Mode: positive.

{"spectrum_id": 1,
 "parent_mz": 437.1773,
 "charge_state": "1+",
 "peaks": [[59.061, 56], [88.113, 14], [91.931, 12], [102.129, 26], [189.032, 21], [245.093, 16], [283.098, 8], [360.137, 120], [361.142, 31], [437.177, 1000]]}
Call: By mass alone: 102.129 C6H16N+, 88.113 C5H14N+, 59.061 C2H7N2+. It comes off at 160 s.

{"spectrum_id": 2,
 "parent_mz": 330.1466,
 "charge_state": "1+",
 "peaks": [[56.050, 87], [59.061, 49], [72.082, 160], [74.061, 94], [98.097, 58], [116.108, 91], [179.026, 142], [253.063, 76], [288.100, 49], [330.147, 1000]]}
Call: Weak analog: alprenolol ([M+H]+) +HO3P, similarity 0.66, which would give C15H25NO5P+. Tentative formulas, best first: C17H20N3O4+ (score 0.14, explains 93%). Losses from the precursor: C3H6 to 288.100. By mass alone: 98.097 C6H12N+, 74.061 C3H8NO+, 72.082 C4H10N+, 59.061 C2H7N2+, 56.050 C3H6N+. It comes off at 108 s.

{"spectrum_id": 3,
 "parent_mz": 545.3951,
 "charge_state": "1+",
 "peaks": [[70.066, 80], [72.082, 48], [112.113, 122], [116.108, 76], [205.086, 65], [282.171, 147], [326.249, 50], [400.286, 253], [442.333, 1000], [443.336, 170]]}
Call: Best ion formula, uncertain: C32H53N2O5+. Estimated probability 0.61. It comes off at 103 s.
Assigned peaks: 70.066 C4H8N+ | 72.082 C4H10N+ | 112.113 C7H14N+ | 116.108 C6H14NO+ | 205.086 C12H13O3+ | 282.171 C15H24NO4+ | 326.249 C22H32NO+ | 400.286 C25H38NO3+ (loss of C7H15NO2) | 442.333 C28H44NO3+ (loss of C4H9NO2)
Candidates for C32H53N2O5 [M]+, with the chance of each: 0.30 C=CC[N+]1(C2CC3C4CCC5CC(O)C([N+]6([O-])CCOCC6)CC5(C)C4CCC3(C)C2OC(C)=O)CCCC1 | 0.70 not listed

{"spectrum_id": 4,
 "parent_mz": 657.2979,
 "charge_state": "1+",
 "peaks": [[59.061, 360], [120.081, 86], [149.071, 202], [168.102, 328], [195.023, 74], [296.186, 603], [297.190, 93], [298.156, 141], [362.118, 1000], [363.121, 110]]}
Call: By mass alone: 120.081 C8H10N+, 59.061 C2H7N2+. It comes off at 113 s.

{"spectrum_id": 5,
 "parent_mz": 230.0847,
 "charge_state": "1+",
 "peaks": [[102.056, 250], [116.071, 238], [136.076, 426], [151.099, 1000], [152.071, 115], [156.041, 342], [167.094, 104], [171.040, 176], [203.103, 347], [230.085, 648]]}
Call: [M+H]+ of C10H15NO3S; best candidate, uncertain: 4-methoxy-3,5-dimethyl-2-(methylsulfonylmethyl)pyridine, COc1c(C)cnc(CS(C)(=O)=O)c1C. This scan alone may not settle the call. Estimated probability 0.62. It comes off at 104 s.
Assigned peaks: 102.056 C4H8NO2+ (loss of C6H8OS) | 116.071 C5H10NO2+ (loss of C5H6OS) | 136.076 C8H10NO+ (loss of C2H6O2S) | 151.099 C9H13NO+• | 152.071 C8H10NO2+ (loss of C2H6OS) | 167.094 C9H13NO2+• | 230.085 precursor
Candidates for C10H15NO3S [M+H]+, with the chance of each: 0.62 4-methoxy-3,5-dimethyl-2-(methylsulfonylmethyl)pyridine, COc1c(C)cnc(CS(C)(=O)=O)c1C | 0.38 not listed

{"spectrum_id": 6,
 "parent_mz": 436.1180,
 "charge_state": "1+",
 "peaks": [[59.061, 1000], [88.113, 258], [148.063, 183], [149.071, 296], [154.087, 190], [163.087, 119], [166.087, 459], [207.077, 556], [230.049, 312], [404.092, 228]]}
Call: Tentative formulas, best first: C19H22N3O7S+ (score 0.52, explains 100%). If right, neutral C19H21N3O7S, [M+H]+. If C19H22N3O7S+: peaks explained: 404.092 C18H18N3O6S+, 230.049 C9H12NO4S+, 207.077 C10H11N2O3+, 166.087 C9H12NO2+, 163.087 C9H11N2O+, 154.087 C8H12NO2+, 149.071 C8H9N2O+, 88.113 C5H14N+, 59.061 C2H7N2+. Losses from the precursor: CH4O to 404.092. It comes off at 110 s.

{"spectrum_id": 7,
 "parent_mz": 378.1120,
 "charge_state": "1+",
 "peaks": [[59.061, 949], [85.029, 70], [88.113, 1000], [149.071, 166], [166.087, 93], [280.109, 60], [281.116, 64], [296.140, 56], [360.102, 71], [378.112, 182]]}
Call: Tentatively COc1ccc2nc(S(=O)(=O)Cc3ncc(CO)c(OC)c3C)[nH]c2c1 or a related isomer (C17H19N3O5S, [M+H]+). Class: Benzimidazoles. Estimated probability 0.50. It comes off at 110 s.
Assigned peaks: 59.061 C2H7N2+ | 85.029 C4H5O2+ | 88.113 C5H14N+ | 149.071 C8H9N2O+ | 166.087 C9H12NO2+ | 280.109 C16H14N3O2+ (loss of CH6O3S) | 281.116 C13H17N2O5+ (loss of C4H3NS) | 296.140 C17H18N3O2+ (loss of H2O3S) | 360.102 C17H18N3O4S+ (loss of H2O) | 378.112 precursor
Candidates for C17H19N3O5S [M+H]+, with the chance of each: 0.12 COc1ccc2nc(S(=O)(=O)Cc3ncc(CO)c(OC)c3C)[nH]c2c1 | 0.88 not listed

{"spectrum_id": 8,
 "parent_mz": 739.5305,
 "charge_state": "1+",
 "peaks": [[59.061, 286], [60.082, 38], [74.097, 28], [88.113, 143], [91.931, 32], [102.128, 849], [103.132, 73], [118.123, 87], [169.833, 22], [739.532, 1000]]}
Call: By mass alone: 118.123 C6H16NO+, 102.128 C6H16N+, 88.113 C5H14N+, 59.061 C2H7N2+. It comes off at 274 s.

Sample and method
Source: Homo sapiens
MS platform: Q-Exactive
Preparation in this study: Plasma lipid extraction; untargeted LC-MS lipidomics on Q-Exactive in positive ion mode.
Clinical group: early-stage lung cancer
Material: plasma
Method: positive mode LC-MS, Q-Exactive
Dataset: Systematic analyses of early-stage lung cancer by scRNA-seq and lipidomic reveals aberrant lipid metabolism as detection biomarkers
